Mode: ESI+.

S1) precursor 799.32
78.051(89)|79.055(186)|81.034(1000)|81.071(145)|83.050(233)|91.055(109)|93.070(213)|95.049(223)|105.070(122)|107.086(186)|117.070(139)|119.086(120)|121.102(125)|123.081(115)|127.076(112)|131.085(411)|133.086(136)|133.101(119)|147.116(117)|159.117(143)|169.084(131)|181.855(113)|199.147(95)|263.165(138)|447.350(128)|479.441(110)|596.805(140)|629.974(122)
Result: Fragments with one fitting formula: 133.101 C10H13+, 133.086 C6H13O3+, 131.085 C10H11+, 127.076 C7H11O2+, 123.081 C8H11O+, 121.102 C9H13+, 119.086 C9H11+, 117.070 C9H9+, 107.086 C8H11+, 105.070 C8H9+, 95.049 C6H7O+, 93.070 C7H9+, 91.055 C7H7+, 83.050 C5H7O+, 81.034 C5H5O+, 79.055 C6H7+. No confident formula. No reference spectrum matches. Retention time: 4.6 min.

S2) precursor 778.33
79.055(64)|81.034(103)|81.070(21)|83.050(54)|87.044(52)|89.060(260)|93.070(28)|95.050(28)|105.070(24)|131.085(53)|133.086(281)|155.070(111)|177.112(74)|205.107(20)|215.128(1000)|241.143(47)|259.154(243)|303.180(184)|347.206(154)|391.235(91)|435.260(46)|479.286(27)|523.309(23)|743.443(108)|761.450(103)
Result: Fragments with one fitting formula: 155.070 C8H11O3+, 133.086 C6H13O3+, 131.085 C10H11+, 89.060 C4H9O2+, 87.044 C4H7O2+, 83.050 C5H7O+, 79.055 C6H7+. No confident formula. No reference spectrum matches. Retention time: 4.6 min.

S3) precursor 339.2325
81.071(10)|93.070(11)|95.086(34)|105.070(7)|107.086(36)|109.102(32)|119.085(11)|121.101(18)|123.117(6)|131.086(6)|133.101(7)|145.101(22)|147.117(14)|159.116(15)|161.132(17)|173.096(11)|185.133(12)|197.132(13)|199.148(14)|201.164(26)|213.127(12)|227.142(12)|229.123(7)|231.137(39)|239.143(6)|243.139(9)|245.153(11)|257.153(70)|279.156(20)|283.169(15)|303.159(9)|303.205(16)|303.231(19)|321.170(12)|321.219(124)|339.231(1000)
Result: Fragments with one fitting formula: 161.132 C12H17+, 159.116 C12H15+, 147.117 C11H15+, 145.101 C11H13+, 133.101 C10H13+, 131.086 C10H11+, 121.101 C9H13+, 119.085 C9H11+, 109.102 C8H13+, 107.086 C8H11+, 105.070 C8H9+, 95.086 C7H11+, 93.070 C7H9+. No confident formula. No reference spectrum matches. Retention time: 4.6 min.

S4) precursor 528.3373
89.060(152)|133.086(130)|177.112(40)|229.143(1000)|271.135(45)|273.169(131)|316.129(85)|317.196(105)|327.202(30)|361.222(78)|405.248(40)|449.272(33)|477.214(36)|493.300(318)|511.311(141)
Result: Fragments with one fitting formula: 133.086 C6H13O3+, 89.060 C4H9O2+. No confident formula. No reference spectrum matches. Retention time: 4.6 min.

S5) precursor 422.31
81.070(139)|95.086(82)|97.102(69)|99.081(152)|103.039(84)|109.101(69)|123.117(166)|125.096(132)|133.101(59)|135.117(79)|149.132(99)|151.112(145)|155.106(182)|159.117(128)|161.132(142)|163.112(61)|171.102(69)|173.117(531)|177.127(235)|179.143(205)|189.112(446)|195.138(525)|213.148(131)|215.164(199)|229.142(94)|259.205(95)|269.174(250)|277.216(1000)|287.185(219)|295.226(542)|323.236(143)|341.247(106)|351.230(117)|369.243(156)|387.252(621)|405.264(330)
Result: Fragments with one fitting formula: 173.117 C9H17O3+, 171.102 C9H15O3+, 163.112 C11H15O+, 161.132 C12H17+, 159.117 C12H15+, 155.106 C9H15O2+, 151.112 C10H15O+, 149.132 C11H17+, 135.117 C10H15+, 133.101 C10H13+, 125.096 C8H13O+, 123.117 C9H15+, 109.101 C8H13+, 103.039 C4H7O3+, 99.081 C6H11O+, 97.102 C7H13+, 95.086 C7H11+, 81.070 C6H9+. No confident formula. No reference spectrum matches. Retention time: 4.6 min.

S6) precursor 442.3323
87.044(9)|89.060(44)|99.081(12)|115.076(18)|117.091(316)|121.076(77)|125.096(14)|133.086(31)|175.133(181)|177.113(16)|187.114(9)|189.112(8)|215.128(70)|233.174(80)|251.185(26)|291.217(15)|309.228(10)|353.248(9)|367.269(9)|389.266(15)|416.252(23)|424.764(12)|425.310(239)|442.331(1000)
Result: Fragments with one fitting formula: 133.086 C6H13O3+, 121.076 C7H9N2+, 117.091 C6H13O2+, 115.076 C6H11O2+, 89.060 C4H9O2+. No confident formula. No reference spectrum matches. Retention time: 4.6 min.

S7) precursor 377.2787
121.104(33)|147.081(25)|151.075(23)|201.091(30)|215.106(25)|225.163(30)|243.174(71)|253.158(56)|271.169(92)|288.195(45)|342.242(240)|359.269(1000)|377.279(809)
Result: No confident formula. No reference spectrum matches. Retention time: 4.6 min.

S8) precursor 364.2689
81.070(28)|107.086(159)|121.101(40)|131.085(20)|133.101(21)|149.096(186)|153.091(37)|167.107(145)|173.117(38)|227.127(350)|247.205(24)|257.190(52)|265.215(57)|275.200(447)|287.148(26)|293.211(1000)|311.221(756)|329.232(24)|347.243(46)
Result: Fragments with one fitting formula: 149.096 C10H13O+, 107.086 C8H11+. No confident formula. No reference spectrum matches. Retention time: 4.6 min.

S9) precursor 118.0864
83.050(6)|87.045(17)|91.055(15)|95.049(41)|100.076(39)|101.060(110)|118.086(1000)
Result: Fragments with one fitting formula: 101.060 C5H9O2+, 100.076 C5H10NO+, 87.045 C4H7O2+. No confident formula. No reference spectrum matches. Retention time: 4.6 min.

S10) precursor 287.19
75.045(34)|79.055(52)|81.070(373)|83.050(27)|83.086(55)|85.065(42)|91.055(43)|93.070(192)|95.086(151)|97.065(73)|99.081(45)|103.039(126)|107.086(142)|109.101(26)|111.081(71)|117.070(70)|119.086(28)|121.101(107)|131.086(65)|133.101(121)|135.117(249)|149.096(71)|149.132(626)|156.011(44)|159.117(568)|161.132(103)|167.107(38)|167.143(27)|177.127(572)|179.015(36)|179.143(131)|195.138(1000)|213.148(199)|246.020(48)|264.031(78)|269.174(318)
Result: Fragments with one fitting formula: 149.132 C11H17+, 135.117 C10H15+, 121.101 C9H13+, 111.081 C7H11O+, 107.086 C8H11+, 97.065 C6H9O+, 95.086 C7H11+, 93.070 C7H9+, 83.086 C6H11+, 81.070 C6H9+, 79.055 C6H7+. No confident formula. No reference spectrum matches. Retention time: 4.7 min.

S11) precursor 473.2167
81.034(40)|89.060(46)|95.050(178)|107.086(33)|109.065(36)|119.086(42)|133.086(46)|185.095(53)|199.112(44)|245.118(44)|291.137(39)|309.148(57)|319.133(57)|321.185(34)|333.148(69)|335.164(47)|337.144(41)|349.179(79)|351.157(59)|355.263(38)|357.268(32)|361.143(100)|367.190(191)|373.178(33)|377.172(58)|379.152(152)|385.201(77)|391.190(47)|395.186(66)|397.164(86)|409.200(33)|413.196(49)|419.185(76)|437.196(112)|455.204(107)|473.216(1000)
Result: Fragments with one fitting formula: 133.086 C6H13O3+, 119.086 C9H11+, 109.065 C7H9O+, 107.086 C8H11+, 95.050 C6H7O+, 89.060 C4H9O2+, 81.034 C5H5O+. No confident formula. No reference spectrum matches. Retention time: 4.7 min.

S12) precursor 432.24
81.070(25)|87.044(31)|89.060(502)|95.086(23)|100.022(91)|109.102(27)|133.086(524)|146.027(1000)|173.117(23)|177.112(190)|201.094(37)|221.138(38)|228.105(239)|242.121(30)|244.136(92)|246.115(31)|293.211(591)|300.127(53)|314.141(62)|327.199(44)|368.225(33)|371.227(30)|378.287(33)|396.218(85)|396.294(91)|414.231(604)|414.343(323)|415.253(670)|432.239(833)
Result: Fragments with one fitting formula: 133.086 C6H13O3+, 89.060 C4H9O2+. No confident formula. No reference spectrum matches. Retention time: 4.7 min.

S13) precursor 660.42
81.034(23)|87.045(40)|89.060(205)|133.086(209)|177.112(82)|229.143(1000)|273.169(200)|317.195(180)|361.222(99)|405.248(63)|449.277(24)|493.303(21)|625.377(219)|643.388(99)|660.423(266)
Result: Fragments with one fitting formula: 133.086 C6H13O3+, 89.060 C4H9O2+. No confident formula. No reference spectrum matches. Retention time: 4.7 min.

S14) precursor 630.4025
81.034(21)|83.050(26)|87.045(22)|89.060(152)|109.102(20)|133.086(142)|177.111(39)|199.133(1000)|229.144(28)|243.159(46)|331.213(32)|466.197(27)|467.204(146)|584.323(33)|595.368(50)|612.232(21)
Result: Fragments with one fitting formula: 133.086 C6H13O3+, 89.060 C4H9O2+. No confident formula. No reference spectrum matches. Retention time: 4.7 min.

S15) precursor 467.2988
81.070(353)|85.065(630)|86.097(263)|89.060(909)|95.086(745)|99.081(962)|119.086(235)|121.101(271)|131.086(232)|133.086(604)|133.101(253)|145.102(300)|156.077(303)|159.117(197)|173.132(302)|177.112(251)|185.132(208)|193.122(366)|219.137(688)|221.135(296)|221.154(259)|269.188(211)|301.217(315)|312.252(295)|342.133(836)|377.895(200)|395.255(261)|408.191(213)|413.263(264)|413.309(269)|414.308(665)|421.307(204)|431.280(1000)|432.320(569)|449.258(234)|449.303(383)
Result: Fragments with one fitting formula: 173.132 C13H17+, 159.117 C12H15+, 156.077 C6H10N3O2+, 145.102 C11H13+, 133.101 C10H13+, 133.086 C6H13O3+, 131.086 C10H11+, 121.101 C9H13+, 119.086 C9H11+, 99.081 C6H11O+, 95.086 C7H11+, 89.060 C4H9O2+, 86.097 C5H12N+, 85.065 C5H9O+, 81.070 C6H9+. No confident formula. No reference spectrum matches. Retention time: 4.7 min.

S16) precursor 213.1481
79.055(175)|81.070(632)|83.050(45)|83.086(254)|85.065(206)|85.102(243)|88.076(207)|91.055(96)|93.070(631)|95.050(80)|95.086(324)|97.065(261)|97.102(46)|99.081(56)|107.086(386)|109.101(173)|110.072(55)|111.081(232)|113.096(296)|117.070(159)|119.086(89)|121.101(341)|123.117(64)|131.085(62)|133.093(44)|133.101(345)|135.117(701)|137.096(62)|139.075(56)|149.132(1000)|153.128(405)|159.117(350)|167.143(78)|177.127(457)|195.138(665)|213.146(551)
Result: Fragments with one fitting formula: 167.143 C11H19O+, 153.128 C10H17O+, 149.132 C11H17+, 137.096 C9H13O+, 135.117 C10H15+, 123.117 C9H15+, 121.101 C9H13+, 113.096 C7H13O+, 111.081 C7H11O+, 109.101 C8H13+, 107.086 C8H11+, 99.081 C6H11O+, 97.065 C6H9O+, 95.086 C7H11+, 95.050 C6H7O+, 93.070 C7H9+, 85.102 C6H13+, 85.065 C5H9O+, 83.086 C6H11+, 81.070 C6H9+, 79.055 C6H7+. No confident formula. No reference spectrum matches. Retention time: 4.7 min.

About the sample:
Organism or sample type: Homo sapiens
Mass spectrometer: Q Exactive
Run details: material: feces; method: Q Exactive
Title: AMG SeedGrant
Repository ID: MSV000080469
